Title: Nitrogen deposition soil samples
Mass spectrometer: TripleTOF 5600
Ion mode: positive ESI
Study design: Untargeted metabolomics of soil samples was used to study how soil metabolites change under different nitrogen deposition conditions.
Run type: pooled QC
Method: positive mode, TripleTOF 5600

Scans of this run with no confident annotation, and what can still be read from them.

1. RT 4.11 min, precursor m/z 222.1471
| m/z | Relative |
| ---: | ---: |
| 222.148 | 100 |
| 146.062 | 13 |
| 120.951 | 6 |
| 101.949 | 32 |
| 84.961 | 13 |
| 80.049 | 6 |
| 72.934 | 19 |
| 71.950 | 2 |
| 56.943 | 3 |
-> Composition C11H21NNaO2+; not identified further. Another ion of the same compound would help confirm this.

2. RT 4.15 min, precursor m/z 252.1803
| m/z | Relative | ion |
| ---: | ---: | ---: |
| 235.159 | 5 |  |
| 207.158 | 18 | C10H23O4+ (loss of CH3NO) |
| 151.096 | 6 | C6H15O4+ (loss of C5H11NO) |
| 133.086 | 7 | C6H13O3+ (loss of C5H13NO2) |
| 101.095 | 8 | C6H13O+ (loss of C5H13NO4) |
| 89.059 | 20 | C4H9O2+ (loss of C7H17NO3) |
| 73.029 | 100 | C3H5O2+ (loss of C8H21NO3) |
| 57.072 | 14 | C4H9+ (loss of C7H17NO5) |
| 45.036 | 24 |  |
-> [M+NH4]+ of C11H22O5; a weak lead is 2-[2-(2-butoxyethoxy)ethoxy]ethyl formate, CCCCOCCOCCOCCOC=O or something close to it. Likely class: Carboxylic acids and derivatives. Confidence 0.52.
Possible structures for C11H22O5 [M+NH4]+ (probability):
- 2-[2-(2-butoxyethoxy)ethoxy]ethyl formate, CCCCOCCOCCOCCOC=O, p=0.42
- none of these, p=0.58

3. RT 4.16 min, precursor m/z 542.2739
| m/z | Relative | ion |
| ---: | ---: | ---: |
| 542.280 | 100 | C30H40NO8+ (precursor) |
| 507.228 | 28 |  |
| 489.230 | 80 | C30H33O6+ (loss of 2 H2O + NH3) |
| 367.182 | 26 |  |
| 299.129 | 61 | C18H19O4+ |
| 279.120 | 41 |  |
| 261.113 | 35 | C15H17O4+ |
| 243.100 | 79 | C15H15O3+ |
| 229.126 | 75 |  |
| 215.107 | 40 | C14H15O2+ |
| 211.114 | 29 | C15H15O+ |
| 199.111 | 37 | C14H15O+ |
| 183.116 | 25 | C14H15+ |
| 183.078 | 26 |  |
-> Best ion formula, uncertain: C30H40NO8+. This scan alone may not settle the call. Confidence 0.80.
